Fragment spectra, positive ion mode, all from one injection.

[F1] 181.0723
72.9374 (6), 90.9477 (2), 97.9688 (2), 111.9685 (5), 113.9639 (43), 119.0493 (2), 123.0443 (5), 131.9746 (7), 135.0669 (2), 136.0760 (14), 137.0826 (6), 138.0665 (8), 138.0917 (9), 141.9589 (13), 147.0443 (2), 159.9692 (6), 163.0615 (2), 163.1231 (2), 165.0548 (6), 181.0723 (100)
Composition C7H9N4O2+; not identified further. Observed at 0.7 min.

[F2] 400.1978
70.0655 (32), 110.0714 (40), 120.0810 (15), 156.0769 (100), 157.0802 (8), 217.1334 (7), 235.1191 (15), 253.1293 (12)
Tentatively NC(Cc1ccccc1)C(=O)N1CCCC1C(=O)NC(Cc1cnc[nH]1)C(=O)O or a related isomer (C20H25N5O4, [M+H]+). Confidence 0.61. Observed at 0.8 min.
Peaks:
  70.0655: C4H8N+
  110.0714: C5H8N3+
  120.0810: C8H10N+
  156.0769: C6H10N3O2+
  217.1334: C13H17N2O+
  235.1191: C11H15N4O2+
  253.1293: C11H17N4O3+
Structure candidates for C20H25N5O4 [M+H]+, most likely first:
  NC(Cc1ccccc1)C(=O)N1CCCC1C(=O)NC(Cc1cnc[nH]1)C(=O)O 0.61
  O=C(O)C(Cc1cnc[nH]1)NC(=O)C(Cc1ccccc1)NC(=O)C1CCCN1 0.12
  none of these 0.27

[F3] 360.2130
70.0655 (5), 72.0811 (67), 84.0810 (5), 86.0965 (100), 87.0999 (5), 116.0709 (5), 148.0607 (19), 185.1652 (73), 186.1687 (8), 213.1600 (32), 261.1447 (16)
Tentatively Leu-Val-Glu, CC(C)CC(N)C(=O)NC(C(=O)NC(CCC(=O)O)C(=O)O)C(C)C or a related isomer (C16H29N3O6, [M+H]+). Confidence 0.51. Observed at 0.8 min.
Peaks:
  70.0655: C4H8N+
  72.0811: C4H10N+
  84.0810: C5H10N+
  86.0965: C5H12N+
  116.0709: C5H10NO2+
  148.0607: C5H10NO4+
  185.1652: C10H21N2O+
  213.1600: C11H21N2O2+
  261.1447: C11H21N2O5+ (C5H9NO lost)
Structure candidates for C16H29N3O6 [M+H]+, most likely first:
  Leu-Val-Glu, CC(C)CC(N)C(=O)NC(C(=O)NC(CCC(=O)O)C(=O)O)C(C)C 0.08
  Val-Leu-Glu, CC(C)CC(NC(=O)C(N)C(C)C)C(=O)NC(CCC(=O)O)C(=O)O 0.06
  none of these 0.86

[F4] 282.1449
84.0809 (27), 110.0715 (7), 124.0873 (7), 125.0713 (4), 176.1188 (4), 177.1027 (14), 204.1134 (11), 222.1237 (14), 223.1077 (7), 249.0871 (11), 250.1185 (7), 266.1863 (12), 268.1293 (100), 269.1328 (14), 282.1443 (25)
Losses from the precursor: C2H4O2 to 222.1237. Candidate ion formulas, none certain: C13H20N3O4+ (score 0.76, explains 74%). The first would be C13H19N3O4 as [M+H]+. If C13H20N3O4+: assigned ions: 268.1293 C12H18N3O4+, 250.1185 C12H16N3O3+, 223.1077 C11H15N2O3+, 222.1237 C11H16N3O2+, 204.1134 C11H14N3O+, 177.1027 C10H13N2O+, 176.1188 C10H14N3+, 125.0713 C6H9N2O+, 124.0873 C6H10N3+, 110.0715 C5H8N3+, 84.0809 C5H10N+. Observed at 0.8 min.

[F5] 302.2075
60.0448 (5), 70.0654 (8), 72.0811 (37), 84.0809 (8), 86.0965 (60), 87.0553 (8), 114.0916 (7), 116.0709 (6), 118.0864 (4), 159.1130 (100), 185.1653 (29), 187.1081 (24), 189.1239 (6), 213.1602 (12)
Tentatively Val-Ala-Ile, CCC(C)C(NC(=O)C(C)NC(=O)C(N)C(C)C)C(=O)O or a related isomer (C14H27N3O4, [M+H]+). Likely class: Polypeptides. Confidence 0.50. Observed at 0.8 min.
Peaks:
  60.0448: C2H6NO+
  70.0654: C4H8N+
  72.0811: C4H10N+
  84.0809: C5H10N+
  86.0965: C5H12N+
  87.0553: C3H7N2O+
  114.0916: C6H12NO+
  116.0709: C5H10NO2+
  118.0864: C5H12NO2+
  159.1130: C7H15N2O2+
  185.1653: C10H21N2O+
  187.1081: C8H15N2O3+
  189.1239: C8H17N2O3+
  213.1602: C11H21N2O2+ (C3H7NO2 lost)

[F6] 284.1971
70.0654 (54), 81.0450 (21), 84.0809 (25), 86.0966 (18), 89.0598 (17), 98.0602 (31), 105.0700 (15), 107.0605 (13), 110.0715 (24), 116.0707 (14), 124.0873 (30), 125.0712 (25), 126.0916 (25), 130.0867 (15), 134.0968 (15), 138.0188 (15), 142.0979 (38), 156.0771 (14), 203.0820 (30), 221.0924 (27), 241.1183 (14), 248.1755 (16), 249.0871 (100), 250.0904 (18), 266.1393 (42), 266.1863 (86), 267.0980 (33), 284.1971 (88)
C14H26N3O3+; most likely C14H25N3O3 as [M+H]+. No structure assigned. Confidence 0.81. Observed at 0.8 min.
Peaks:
  70.0654: C4H8N+
  81.0450: C4H5N2+
  84.0809: C5H10N+
  86.0966: C5H12N+
  98.0602: C5H8NO+
  105.0700: C8H9+
  107.0605: C6H7N2+
  110.0715: C5H8N3+
  116.0707: C5H10NO2+
  124.0873: C6H10N3+
  125.0712: C6H9N2O+
  126.0916: C7H12NO+
  130.0867: C6H12NO2+
  134.0968: C9H12N+
  138.0188: C6H4NO3+
  142.0979: C6H12N3O+
  156.0771: C6H10N3O2+
  248.1755: C14H22N3O+ (2 H2O lost)
  266.1863: C14H24N3O2+ (H2O lost)
  284.1971: precursor
Structure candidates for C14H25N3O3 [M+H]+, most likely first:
  O=C(CCCCCCCO)NC(CO)Cc1cnc[nH]1 (in silico) 0.06
  CCC(O)CCCCC(=O)NC(CO)Cc1cnc[nH]1 (in silico) 0.05
  none of these 0.89

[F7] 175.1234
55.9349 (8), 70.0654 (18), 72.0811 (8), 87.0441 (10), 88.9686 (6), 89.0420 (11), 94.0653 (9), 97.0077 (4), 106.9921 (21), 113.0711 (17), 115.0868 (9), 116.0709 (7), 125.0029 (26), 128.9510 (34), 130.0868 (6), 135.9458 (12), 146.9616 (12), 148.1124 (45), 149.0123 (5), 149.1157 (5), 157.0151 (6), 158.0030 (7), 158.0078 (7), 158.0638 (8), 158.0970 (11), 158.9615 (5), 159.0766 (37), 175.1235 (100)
Composition C11H15N2+; not identified further. May be an in-source fragment. Much of the strong signal is not assigned to this ion. Observed at 0.8 min.

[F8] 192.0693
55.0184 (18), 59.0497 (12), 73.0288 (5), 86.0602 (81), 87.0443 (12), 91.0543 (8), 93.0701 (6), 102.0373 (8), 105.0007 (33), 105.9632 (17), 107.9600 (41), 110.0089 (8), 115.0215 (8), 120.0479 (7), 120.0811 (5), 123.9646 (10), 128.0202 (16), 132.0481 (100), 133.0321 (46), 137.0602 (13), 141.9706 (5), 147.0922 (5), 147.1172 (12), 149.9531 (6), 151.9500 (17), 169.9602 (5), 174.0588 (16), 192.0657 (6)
Tentatively 3-(2-acetamidoethylsulfanyl)propanoic acid, CC(=O)NCCSCCC(=O)O (C7H13NO3S, [M+H]+). Likely class: Carboxylic acids and derivatives. Confidence 0.69. Observed at 0.9 min.
Peaks:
  55.0184: C3H3O+
  59.0497: C3H7O+
  73.0288: C3H5O2+
  86.0602: C4H8NO+
  87.0443: C4H7O2+
  91.0543: C7H7+
  93.0701: C7H9+ (H5NO3S lost)
  102.0373: C4H8NS+ (C3H6O3 lost)
  105.0007: C3H5O2S+ (C4H9NO lost)
  115.0215: C5H7OS+ (C2H7NO2 lost)
  120.0479: C4H10NOS+ (C3H4O2 lost)
  132.0481: C5H10NOS+ (C2H4O2 lost)
  133.0321: C5H9O2S+ (C2H5NO lost)
  174.0588: C7H12NO2S+ (H2O lost)
Structure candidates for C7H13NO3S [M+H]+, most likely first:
  3-(2-acetamidoethylsulfanyl)propanoic acid, CC(=O)NCCSCCC(=O)O 0.69
  none of these 0.31

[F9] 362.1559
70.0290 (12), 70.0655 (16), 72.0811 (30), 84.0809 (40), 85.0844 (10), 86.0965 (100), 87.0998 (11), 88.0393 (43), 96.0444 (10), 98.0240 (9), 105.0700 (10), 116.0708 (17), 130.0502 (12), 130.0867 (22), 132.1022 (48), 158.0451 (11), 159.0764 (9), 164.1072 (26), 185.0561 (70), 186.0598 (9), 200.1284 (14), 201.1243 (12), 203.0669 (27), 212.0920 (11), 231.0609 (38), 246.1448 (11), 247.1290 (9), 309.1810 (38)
C14H24N3O8+; most likely C14H23N3O8 as [M+H]+. No structure assigned. Likely class: Polypeptides. Confidence 0.96. Observed at 0.9 min.
Peaks:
  70.0290: C3H4NO+
  70.0655: C4H8N+
  72.0811: C4H10N+
  84.0809: C5H10N+
  86.0965: C5H12N+
  88.0393: C3H6NO2+
  96.0444: C5H6NO+
  98.0240: C4H4NO2+
  105.0700: C8H9+
  116.0708: C5H10NO2+
  130.0502: C5H8NO3+
  130.0867: C6H12NO2+
  132.1022: C6H14NO2+
  158.0451: C6H8NO4+
  159.0764: C6H11N2O3+
  164.1072: C10H14NO+
  185.0561: C7H9N2O4+
  200.1284: C10H18NO3+
  201.1243: C9H17N2O3+
  203.0669: C7H11N2O5+
  212.0920: C10H14NO4+
  231.0609: C8H11N2O6+
  246.1448: C10H20N3O4+
  247.1290: C10H19N2O5+
Structure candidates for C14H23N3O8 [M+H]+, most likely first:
  Asp-Asp-Leu, CC(C)CC(NC(=O)C(CC(=O)O)NC(=O)C(N)CC(=O)O)C(=O)O 0.06
  Asp-Asp-Ile, CCC(C)C(NC(=O)C(CC(=O)O)NC(=O)C(N)CC(=O)O)C(=O)O 0.05
  none of these 0.89

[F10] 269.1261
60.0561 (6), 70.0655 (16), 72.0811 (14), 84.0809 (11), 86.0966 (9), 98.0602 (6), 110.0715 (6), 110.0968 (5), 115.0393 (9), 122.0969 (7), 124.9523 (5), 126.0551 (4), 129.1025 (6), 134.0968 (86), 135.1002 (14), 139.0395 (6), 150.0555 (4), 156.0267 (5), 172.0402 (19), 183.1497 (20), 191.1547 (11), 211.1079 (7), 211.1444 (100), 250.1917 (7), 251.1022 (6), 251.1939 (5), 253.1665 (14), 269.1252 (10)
C11H22KN2O3+; most likely C11H22N2O3 as [M+K]+. No structure assigned. Another ion of the same compound would help confirm this. Confidence 0.79. Observed at 0.9 min.
Peaks:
  70.0655: C4H8N+
  72.0811: C4H10N+
  84.0809: C5H10N+
  86.0966: C5H12N+
  98.0602: C5H8NO+
  110.0968: C7H12N+
  115.0393: C5H7O3+
  122.0969: C8H12N+
  126.0551: C6H8NO2+
  129.1025: C6H13N2O+
  134.0968: C9H12N+
  139.0395: C7H7O3+
  172.0402: C8H9KN2+•
  183.1497: C10H19N2O+ (CH3KO2 lost)
  211.1444: C11H19N2O2+ (H3KO lost)
  269.1252: precursor

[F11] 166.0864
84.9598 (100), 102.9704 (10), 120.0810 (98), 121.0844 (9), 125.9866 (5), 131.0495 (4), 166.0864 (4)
[M+H]+ of C9H11NO2, probably Phenylalanine, NC(Cc1ccccc1)C(=O)O. Much of the strong signal is not assigned to this ion. Observed at 0.9 min.

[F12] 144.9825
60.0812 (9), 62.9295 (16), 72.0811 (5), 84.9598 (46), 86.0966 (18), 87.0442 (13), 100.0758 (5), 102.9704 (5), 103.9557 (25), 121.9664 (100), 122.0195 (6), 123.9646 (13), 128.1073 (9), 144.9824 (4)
Reads as inorganic or metal-containing ion. Confidence 0.80. Observed at 0.9 min.

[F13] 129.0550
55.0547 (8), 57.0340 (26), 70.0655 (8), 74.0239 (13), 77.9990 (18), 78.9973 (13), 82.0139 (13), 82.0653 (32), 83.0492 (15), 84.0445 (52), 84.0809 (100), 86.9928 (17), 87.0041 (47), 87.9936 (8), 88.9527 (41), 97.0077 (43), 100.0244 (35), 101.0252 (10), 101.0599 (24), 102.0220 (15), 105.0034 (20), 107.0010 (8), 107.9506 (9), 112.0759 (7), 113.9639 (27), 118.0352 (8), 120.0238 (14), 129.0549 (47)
Losses from the precursor: CO to 101.0599, CH2O2 to 83.0492. Fragments with one fitting formula: 101.0599 C5H9O2+, 84.0445 C4H6NO+, 83.0492 C5H7O+, 74.0239 C2H4NO2+, 57.0340 C3H5O+, 55.0547 C4H7+. Commonly read as 84.0445 (glutamate or glutamine fragment), though other structures fit. Observed at 0.9 min.

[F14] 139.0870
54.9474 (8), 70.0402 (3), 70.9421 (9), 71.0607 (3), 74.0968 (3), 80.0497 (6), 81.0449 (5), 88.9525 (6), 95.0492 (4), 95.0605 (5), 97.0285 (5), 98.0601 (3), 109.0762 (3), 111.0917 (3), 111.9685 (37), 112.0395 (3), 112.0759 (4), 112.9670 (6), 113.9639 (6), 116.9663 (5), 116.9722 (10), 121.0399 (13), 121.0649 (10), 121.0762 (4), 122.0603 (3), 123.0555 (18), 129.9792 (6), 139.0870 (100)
Ion formula probably C7H11N2O+. Observed at 0.9 min.

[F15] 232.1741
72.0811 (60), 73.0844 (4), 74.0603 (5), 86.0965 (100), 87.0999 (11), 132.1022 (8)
Tentatively ValylIsoleucine, CCC(C)C(NC(=O)C(N)C(C)C)C(=O)O or a related isomer (C11H22N2O3, [M+H]+). The selected precursor is its M+1 isotope peak. Confidence 0.51. Observed at 0.9 min.

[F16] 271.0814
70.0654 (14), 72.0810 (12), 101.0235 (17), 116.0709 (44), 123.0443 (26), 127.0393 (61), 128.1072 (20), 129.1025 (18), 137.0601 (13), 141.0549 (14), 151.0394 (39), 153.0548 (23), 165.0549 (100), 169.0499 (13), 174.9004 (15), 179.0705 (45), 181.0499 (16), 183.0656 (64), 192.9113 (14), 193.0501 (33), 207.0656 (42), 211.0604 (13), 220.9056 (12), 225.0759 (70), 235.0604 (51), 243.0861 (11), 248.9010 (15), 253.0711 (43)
Losses from the precursor: H2O to 253.0711, 2 H2O to 235.0604, CH2O2 to 225.0759, CH2O2 + H2O to 207.0656. Fragments with one fitting formula: 169.0499 C8H9O4+, 153.0548 C8H9O3+, 141.0549 C7H9O3+, 137.0601 C8H9O2+, 127.0393 C6H7O3+, 123.0443 C7H7O2+, 116.0709 C5H10NO2+, 101.0235 C4H5O3+, 70.0654 C4H8N+. Observed at 0.9 min.

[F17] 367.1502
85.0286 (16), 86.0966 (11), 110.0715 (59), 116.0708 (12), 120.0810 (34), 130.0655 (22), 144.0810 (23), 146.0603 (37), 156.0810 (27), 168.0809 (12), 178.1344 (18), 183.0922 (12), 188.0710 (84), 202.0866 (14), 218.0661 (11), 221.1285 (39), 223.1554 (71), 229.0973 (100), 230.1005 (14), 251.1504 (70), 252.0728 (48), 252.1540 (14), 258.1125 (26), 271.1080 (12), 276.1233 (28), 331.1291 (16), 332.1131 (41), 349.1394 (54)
Tentatively 1-beta-D-Glucopyranosyl-L-tryptophan, NC(Cc1cn(C2OC(CO)C(O)C(O)C2O)c2ccccc12)C(=O)O or a related isomer (C17H22N2O7, [M+H]+). Confidence 0.66. Observed at 0.9 min.
Peaks:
  85.0286: C4H5O2+
  86.0966: C5H12N+
  116.0708: C5H10NO2+
  120.0810: C8H10N+
  130.0655: C9H8N+
  144.0810: C10H10N+
  146.0603: C9H8NO+
  156.0810: C11H10N+
  168.0809: C12H10N+
  183.0922: C12H11N2+
  188.0710: C11H10NO2+
  202.0866: C12H12NO2+
  218.0661: C8H12NO6+
  221.1285: C12H17N2O2+
  229.0973: C13H13N2O2+
  258.1125: C15H16NO3+
  271.1080: C15H15N2O3+ (C2H8O4 lost)
  276.1233: C15H18NO4+ (C2H5NO3 lost)
  331.1291: C17H19N2O5+ (2 H2O lost)
  332.1131: C17H18NO6+ (H2O + NH3 lost)
  349.1394: C17H21N2O6+ (H2O lost)
Structure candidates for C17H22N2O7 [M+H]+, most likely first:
  1-beta-D-Glucopyranosyl-L-tryptophan, NC(Cc1cn(C2OC(CO)C(O)C(O)C2O)c2ccccc12)C(=O)O 0.16
  Tryptophan 2-C-mannoside, NC(Cc1c(C2OC(CO)C(O)C(O)C2O)[nH]c2ccccc12)C(=O)O 0.04
  none of these 0.80

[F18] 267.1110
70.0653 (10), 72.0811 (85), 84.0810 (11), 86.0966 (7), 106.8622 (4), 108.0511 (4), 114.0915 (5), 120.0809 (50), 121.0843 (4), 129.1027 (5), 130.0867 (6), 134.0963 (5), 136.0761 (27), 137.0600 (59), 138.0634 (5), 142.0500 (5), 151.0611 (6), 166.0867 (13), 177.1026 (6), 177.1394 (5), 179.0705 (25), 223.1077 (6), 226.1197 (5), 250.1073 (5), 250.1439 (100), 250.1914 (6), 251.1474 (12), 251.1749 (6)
Fragments with one fitting formula: 166.0867 C9H12NO2+, 136.0761 C8H10NO+, 130.0867 C6H12NO2+, 120.0809 C8H10N+, 114.0915 C6H12NO+, 86.0966 C5H12N+, 84.0810 C5H10N+, 72.0811 C4H10N+, 70.0653 C4H8N+. Commonly read as 136.0761 (tyrosine immonium), 120.0809 (phenylalanine immonium), though other structures fit. Observed at 1.0 min.

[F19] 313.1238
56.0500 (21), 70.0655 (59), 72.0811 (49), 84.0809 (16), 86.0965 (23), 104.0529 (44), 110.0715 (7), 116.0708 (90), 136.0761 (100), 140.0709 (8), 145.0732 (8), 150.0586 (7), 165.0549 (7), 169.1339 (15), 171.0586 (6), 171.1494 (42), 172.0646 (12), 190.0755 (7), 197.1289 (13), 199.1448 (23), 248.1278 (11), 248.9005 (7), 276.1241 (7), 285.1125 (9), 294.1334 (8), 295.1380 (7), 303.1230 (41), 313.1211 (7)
Fragments with one fitting formula: 171.1494 C9H19N2O+, 169.1339 C9H17N2O+, 140.0709 C7H10NO2+, 136.0761 C8H10NO+, 116.0708 C5H10NO2+, 110.0715 C5H8N3+, 86.0965 C5H12N+, 84.0809 C5H10N+, 72.0811 C4H10N+, 70.0655 C4H8N+, 56.0500 C3H6N+. Commonly read as 136.0761 (tyrosine immonium), 86.0965 (leucine or isoleucine immonium), 84.0809 (lysine or pipecolate immonium), though other structures fit. Candidate ion formulas, none certain: C10H21N2O9+ (score 0.13, explains 63%). Observed at 1.0 min.

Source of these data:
Species: Homo sapiens
Mass spectrometer: Q Exactive
Preparation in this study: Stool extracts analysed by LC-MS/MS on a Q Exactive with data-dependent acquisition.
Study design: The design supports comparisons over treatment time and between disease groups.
Run details: material: feces; clinical group: ulcerative colitis; time: week 14
Dataset: Untargeted Metabolomics Samples UCSD
Repository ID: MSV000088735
